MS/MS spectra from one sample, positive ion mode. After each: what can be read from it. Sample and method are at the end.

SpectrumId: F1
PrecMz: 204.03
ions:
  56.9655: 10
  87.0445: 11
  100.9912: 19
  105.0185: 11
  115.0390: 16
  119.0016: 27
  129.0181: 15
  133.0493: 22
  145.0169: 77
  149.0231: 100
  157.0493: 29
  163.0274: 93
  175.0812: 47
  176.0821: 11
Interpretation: Not annotated. Retention time: 39.8 min.

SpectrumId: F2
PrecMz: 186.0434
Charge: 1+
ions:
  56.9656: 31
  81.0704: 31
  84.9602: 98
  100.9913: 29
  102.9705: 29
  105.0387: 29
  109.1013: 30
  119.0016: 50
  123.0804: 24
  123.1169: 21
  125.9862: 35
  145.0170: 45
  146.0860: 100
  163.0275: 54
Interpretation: Low-mass fragments fit 123.0804 C8H11O+. Retention time: 39.8 min.

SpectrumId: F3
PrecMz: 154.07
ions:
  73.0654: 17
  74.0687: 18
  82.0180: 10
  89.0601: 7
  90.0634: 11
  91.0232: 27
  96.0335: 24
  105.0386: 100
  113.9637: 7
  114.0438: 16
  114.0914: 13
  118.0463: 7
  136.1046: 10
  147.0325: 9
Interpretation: Low-mass fragments fit 89.0601 C4H9O2+. Retention time: 39.8 min.

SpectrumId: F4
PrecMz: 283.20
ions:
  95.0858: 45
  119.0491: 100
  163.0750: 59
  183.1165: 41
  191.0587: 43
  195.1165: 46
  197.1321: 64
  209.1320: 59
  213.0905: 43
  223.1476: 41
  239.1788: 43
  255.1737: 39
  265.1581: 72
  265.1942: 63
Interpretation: Low-mass fragments fit 95.0858 C7H11+. Retention time: 39.8 min.

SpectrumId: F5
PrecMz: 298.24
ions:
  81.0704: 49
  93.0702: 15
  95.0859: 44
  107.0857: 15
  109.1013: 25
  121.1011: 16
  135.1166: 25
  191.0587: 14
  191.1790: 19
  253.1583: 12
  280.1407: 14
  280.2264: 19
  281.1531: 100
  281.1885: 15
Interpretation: Low-mass fragments fit 95.0859 C7H11+, 93.0702 C7H9+. Retention time: 39.8 min.

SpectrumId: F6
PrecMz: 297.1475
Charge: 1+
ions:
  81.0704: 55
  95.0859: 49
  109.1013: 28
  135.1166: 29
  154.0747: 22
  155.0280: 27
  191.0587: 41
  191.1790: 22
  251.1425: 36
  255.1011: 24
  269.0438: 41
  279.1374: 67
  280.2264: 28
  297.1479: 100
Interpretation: Low-mass fragments fit 135.1166 C10H15+, 109.1013 C8H13+, 95.0859 C7H11+. Retention time: 39.9 min.

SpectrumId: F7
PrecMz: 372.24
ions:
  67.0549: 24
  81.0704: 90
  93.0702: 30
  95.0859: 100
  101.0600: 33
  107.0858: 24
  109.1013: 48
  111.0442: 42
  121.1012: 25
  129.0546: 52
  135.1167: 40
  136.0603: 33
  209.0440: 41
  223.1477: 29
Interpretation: Low-mass fragments fit 135.1167 C10H15+, 129.0546 C6H9O3+, 121.1012 C9H13+, 111.0442 C6H7O2+, 109.1013 C8H13+, 107.0858 C8H11+, 101.0600 C5H9O2+, 95.0859 C7H11+, 93.0702 C7H9+. Retention time: 39.9 min.

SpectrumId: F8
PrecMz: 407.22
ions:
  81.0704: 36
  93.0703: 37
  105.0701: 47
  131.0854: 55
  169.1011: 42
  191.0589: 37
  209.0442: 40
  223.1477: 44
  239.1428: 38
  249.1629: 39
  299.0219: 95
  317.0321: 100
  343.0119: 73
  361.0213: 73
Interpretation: Low-mass fragments fit 169.1011 C13H13+, 131.0854 C10H11+, 105.0701 C8H9+. Retention time: 39.9 min.

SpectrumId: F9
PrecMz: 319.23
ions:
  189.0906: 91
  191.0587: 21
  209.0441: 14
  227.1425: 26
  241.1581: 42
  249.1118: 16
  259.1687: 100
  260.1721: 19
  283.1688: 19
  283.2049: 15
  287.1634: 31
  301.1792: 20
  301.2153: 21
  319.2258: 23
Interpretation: Likely calcium adduct ion: CaC17H36ONa+. Retention time: 39.9 min.

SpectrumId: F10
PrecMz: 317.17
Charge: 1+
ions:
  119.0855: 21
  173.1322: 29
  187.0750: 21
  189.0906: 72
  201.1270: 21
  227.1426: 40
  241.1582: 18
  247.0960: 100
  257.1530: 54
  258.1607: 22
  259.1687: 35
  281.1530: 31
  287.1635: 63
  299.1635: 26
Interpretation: Low-mass fragments fit 119.0855 C9H11+. Retention time: 39.9 min.

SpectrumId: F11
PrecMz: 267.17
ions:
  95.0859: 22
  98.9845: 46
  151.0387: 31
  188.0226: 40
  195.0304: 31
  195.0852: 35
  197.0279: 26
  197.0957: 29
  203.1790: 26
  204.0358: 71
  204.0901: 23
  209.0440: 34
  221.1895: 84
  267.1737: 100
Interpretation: Low-mass fragments fit 95.0859 C7H11+. Retention time: 39.9 min.

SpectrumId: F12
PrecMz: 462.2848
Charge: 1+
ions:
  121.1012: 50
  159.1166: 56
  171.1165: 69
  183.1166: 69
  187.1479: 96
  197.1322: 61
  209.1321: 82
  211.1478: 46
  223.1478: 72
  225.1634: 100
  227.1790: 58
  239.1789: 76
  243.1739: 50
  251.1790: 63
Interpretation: Low-mass fragments fit 171.1165 C13H15+, 159.1166 C12H15+, 121.1012 C9H13+. Retention time: 40.0 min.

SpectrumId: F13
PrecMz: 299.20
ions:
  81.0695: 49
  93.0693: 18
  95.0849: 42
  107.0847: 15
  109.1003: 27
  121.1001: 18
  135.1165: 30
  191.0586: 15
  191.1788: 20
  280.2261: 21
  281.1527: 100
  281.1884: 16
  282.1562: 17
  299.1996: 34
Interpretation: Low-mass fragments fit 135.1165 C10H15+, 81.0695 C6H9+. Retention time: 40.0 min.

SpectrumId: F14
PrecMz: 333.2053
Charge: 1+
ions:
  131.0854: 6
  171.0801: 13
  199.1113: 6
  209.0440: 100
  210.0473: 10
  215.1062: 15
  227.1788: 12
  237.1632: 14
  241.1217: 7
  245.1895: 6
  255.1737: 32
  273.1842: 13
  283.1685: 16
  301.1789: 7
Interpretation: Low-mass fragments fit 131.0854 C10H11+. Retention time: 40.0 min.

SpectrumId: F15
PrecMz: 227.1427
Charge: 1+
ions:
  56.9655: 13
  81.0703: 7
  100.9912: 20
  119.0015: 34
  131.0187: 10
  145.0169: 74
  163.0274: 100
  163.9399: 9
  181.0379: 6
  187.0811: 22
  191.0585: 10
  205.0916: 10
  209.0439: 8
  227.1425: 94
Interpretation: Not annotated. Retention time: 40.0 min.

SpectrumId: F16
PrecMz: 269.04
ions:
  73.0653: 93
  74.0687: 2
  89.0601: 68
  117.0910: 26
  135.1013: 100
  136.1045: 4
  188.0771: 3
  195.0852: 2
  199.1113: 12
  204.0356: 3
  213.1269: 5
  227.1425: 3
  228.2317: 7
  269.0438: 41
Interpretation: Low-mass fragments fit 89.0601 C4H9O2+. Commonly read as 89.0601 (polyethylene glycol unit), though other structures fit. Retention time: 40.0 min.

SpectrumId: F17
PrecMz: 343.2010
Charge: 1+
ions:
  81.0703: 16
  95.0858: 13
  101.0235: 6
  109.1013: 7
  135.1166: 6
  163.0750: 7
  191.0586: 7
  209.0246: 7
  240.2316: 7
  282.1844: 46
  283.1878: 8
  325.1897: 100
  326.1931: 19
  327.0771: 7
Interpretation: Low-mass fragments fit 135.1166 C10H15+, 109.1013 C8H13+, 101.0235 C4H5O3+, 95.0858 C7H11+. Retention time: 40.0 min.

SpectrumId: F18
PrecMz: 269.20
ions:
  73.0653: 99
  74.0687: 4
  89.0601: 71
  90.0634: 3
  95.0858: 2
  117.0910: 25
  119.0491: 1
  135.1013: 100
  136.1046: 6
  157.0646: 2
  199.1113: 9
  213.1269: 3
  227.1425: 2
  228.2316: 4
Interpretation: The ion at 135.1013 would be the monomer if this is a proton-bound dimer. Retention time: 40.0 min.

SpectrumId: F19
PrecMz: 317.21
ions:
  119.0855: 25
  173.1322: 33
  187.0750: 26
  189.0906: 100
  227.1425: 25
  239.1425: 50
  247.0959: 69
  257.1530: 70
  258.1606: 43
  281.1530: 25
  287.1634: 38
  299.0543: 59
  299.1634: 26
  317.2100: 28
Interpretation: Low-mass fragments fit 173.1322 C13H17+, 119.0855 C9H11+. Retention time: 40.0 min.

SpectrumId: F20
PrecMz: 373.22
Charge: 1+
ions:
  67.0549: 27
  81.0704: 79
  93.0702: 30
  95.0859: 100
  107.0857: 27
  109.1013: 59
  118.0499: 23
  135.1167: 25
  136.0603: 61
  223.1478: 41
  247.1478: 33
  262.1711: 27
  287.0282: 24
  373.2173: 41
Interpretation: Low-mass fragments fit 135.1167 C10H15+, 118.0499 C4H8NO3+, 109.1013 C8H13+, 107.0857 C8H11+, 95.0859 C7H11+, 93.0702 C7H9+. Retention time: 40.1 min.

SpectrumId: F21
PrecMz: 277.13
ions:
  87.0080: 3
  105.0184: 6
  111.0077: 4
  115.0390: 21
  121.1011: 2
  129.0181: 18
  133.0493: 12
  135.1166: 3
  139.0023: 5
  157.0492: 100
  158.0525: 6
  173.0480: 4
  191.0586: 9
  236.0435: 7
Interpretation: Low-mass fragments fit 115.0390 C5H7O3+, 105.0184 C3H5O4+. Retention time: 40.1 min.

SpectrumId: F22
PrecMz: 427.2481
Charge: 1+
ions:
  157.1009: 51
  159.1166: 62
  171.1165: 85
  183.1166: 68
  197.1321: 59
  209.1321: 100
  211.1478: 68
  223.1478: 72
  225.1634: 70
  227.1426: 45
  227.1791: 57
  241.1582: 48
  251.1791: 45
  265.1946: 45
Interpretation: Low-mass fragments fit 171.1165 C13H15+, 159.1166 C12H15+, 157.1009 C12H13+. Retention time: 40.1 min.

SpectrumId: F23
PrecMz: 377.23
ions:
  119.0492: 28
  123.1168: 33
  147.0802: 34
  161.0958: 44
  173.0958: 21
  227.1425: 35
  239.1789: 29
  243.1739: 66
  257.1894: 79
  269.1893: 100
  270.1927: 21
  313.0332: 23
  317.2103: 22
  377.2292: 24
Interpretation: Low-mass fragments fit 123.1168 C9H15+. Retention time: 40.1 min.

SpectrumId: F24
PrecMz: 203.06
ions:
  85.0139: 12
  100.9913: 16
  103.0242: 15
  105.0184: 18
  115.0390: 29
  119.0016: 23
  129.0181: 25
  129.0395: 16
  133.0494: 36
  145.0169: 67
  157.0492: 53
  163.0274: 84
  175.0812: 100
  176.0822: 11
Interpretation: No annotation. Retention time: 40.1 min.

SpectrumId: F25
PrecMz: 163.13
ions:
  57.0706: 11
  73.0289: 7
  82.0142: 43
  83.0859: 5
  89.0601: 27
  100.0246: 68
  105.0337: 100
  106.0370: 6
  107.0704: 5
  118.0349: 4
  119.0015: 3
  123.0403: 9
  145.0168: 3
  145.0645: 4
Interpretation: Low-mass fragments fit 89.0601 C4H9O2+. Commonly read as 89.0601 (polyethylene glycol unit), though other structures fit. Retention time: 40.1 min.

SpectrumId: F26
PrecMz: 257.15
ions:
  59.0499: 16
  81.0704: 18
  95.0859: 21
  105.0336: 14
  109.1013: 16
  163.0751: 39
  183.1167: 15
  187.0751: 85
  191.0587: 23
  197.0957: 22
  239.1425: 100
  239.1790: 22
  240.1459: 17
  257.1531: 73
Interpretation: Low-mass fragments fit 109.1013 C8H13+, 95.0859 C7H11+. Retention time: 40.1 min.

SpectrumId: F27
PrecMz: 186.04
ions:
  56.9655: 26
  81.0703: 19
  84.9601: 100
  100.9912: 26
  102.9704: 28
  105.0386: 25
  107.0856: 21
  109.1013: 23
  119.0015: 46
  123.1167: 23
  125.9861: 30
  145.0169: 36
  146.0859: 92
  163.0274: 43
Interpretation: No confident match or formula. Retention time: 40.2 min.

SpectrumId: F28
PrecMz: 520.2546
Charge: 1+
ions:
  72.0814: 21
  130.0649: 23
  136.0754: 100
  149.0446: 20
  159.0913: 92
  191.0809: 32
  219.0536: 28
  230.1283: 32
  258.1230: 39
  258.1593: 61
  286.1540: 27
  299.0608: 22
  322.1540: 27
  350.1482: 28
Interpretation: Low-mass fragments fit 159.0913 C10H11N2+, 149.0446 C5H9O5+, 136.0754 C8H10NO+, 130.0649 C9H8N+. Commonly read as 159.0913 (tryptophan immonium), 136.0754 (tyrosine immonium), 130.0649 (indole methylene), though other structures fit. Retention time: 40.2 min.

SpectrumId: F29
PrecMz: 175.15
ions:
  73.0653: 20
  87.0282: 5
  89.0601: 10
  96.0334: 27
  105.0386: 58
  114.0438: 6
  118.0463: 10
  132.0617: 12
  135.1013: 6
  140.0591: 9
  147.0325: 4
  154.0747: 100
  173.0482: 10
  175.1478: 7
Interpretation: No confident match or formula. Retention time: 40.3 min.

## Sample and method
Source: Aspergillus wentii
Instrument: Q Exactive
Study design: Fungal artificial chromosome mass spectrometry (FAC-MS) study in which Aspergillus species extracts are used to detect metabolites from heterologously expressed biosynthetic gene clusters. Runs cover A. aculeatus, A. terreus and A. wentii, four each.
Dataset: FAC-MS A terreus
